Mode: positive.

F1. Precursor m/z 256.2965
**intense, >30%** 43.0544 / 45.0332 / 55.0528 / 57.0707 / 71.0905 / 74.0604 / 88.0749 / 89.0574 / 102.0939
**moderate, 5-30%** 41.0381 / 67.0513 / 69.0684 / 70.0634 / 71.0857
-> Small ions: 55.0528 C4H7+, 45.0332 C2H5O+, 43.0544 C3H7+, 41.0381 C3H5+. The spectrum may be mixed. Eluted at 0.7 min.

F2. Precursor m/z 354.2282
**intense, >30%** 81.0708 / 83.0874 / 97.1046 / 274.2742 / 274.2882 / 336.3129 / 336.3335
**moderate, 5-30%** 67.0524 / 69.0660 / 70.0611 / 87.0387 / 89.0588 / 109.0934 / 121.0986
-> Precursor loses SO3 to 274.2742. Small ions: 89.0588 C4H9O2+, 81.0708 C6H9+. Commonly read as 89.0588 (polyethylene glycol unit), though other structures fit. The spectrum may be mixed. Eluted at 0.8 min.

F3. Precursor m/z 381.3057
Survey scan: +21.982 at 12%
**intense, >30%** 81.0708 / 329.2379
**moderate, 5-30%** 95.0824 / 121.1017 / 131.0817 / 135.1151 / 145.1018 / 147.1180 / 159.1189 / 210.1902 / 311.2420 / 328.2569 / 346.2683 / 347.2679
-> Precursor loses H2O + NH3 to 346.2683. Small ions: 145.1018 C11H13+, 121.1017 C9H13+, 81.0708 C6H9+. Eluted at 0.6 min.

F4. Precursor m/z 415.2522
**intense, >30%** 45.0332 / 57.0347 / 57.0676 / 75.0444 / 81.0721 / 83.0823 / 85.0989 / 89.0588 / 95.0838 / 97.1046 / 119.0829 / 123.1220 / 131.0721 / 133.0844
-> Tentative composition C18H39O10+. This ion alone may not settle the call. Much of the strong signal is not assigned to this ion. The spectrum may be mixed. Eluted at 0.7 min.

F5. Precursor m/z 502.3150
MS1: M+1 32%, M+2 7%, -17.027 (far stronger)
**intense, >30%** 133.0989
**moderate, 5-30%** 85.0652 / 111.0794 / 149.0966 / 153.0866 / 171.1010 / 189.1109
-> Likely CCCc1ccc(C2OC(C(O)CO)C3OC(c4ccc(CCC)cc4)OC(CCC)C3O2)cc1 (C29H40O6, [M+NH4]+). Much of the strong signal is not assigned to this ion. Eluted at 0.5 min.

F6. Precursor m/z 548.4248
**intense, >30%** 74.0954 [C4H12N+] / 379.3232 / 379.3369 / 548.4197 [C35H59NNaS+ (precursor)]
-> Tentative composition C35H59NNaS+. Confidence 0.52. Eluted at 0.4 min.

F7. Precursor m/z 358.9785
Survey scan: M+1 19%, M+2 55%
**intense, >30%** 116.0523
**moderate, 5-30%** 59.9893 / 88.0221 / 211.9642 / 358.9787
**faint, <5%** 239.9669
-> Likely aluminium adduct ion: AlC15H8O7S+. Confidence 0.62. Eluted at 0.5 min.

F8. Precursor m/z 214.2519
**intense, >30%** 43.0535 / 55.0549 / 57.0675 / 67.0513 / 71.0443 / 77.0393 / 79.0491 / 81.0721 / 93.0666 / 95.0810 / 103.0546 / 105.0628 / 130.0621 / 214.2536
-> Tentative composition C14H32N+. The call may need more than this one scan. Much of the strong signal is not assigned to this ion. The spectrum may be mixed. Eluted at 0.7 min.

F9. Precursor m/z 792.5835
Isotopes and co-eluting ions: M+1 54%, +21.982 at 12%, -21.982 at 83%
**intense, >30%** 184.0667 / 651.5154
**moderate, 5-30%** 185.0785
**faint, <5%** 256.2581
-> Tentative composition C46H83NO7P+. This scan alone may not settle the call. Eluted at 0.6 min.

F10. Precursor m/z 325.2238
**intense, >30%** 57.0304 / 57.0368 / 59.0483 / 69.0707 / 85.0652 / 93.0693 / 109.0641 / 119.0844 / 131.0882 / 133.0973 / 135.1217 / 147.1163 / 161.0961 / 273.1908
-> Small ions: 69.0707 C5H9+, 59.0483 C3H7O+. Eluted at 0.8 min.

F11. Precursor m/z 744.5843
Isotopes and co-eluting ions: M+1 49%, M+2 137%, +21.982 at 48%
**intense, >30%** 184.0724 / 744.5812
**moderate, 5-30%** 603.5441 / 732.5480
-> Candidate ion formulas, none certain: C42H83NO7P+, score 0.18. Eluted at 0.6 min.

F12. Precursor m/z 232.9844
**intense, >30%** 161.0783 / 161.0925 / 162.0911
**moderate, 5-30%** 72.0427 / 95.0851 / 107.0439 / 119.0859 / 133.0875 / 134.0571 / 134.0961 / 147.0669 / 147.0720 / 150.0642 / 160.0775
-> No confident match or formula. The spectrum may be mixed. Eluted at 0.4 min.

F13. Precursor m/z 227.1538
**intense, >30%** 184.0990
**moderate, 5-30%** 55.0548 [C4H7+] / 67.0535 [C5H7+] / 79.0516 / 81.0695 [C6H9+]
**faint, <5%** 82.0684
-> Tentatively N-Isopropyl-N-phenyl-p-phenylenediamine, CC(C)Nc1ccc(Nc2ccccc2)cc1 (C15H18N2, [M+H]+). Likely class: Organonitrogen compounds. Confidence 0.56. Eluted at 0.5 min.
Ranked candidates for C15H18N2 [M+H]+: N-Isopropyl-N-phenyl-p-phenylenediamine, CC(C)Nc1ccc(Nc2ccccc2)cc1, p=56%; none of these, p=44%

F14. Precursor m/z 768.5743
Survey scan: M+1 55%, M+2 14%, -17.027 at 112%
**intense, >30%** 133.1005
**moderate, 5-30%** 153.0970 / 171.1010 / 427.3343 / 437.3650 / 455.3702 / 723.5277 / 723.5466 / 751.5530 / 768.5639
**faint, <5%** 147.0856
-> Tentative composition C44H81NO7P+. The selected precursor is its M+2 isotope peak. Confidence 0.57. Eluted at 0.4 min.

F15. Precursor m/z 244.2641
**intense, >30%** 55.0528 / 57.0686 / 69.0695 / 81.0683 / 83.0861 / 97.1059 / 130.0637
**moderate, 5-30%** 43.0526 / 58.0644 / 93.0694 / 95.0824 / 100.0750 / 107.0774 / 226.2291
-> Candidate ion formulas, none certain: C15H34NO+, score 0.59. If C15H34NO+: fragment formulas: 83.0861 C6H11+, 81.0683 C6H9+, 69.0695 C5H9+, 58.0644 C3H8N+, 57.0686 C4H9+, 55.0528 C4H7+, 43.0526 C3H7+. The spectrum may be mixed. Eluted at 0.7 min.

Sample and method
Organism or sample type: Homo sapiens
Instrument: ABI Sciex 6600 TripleTOF
Material: Cultured cells
Strain: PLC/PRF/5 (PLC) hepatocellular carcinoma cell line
Genotype: circLARP2 knockout
Sample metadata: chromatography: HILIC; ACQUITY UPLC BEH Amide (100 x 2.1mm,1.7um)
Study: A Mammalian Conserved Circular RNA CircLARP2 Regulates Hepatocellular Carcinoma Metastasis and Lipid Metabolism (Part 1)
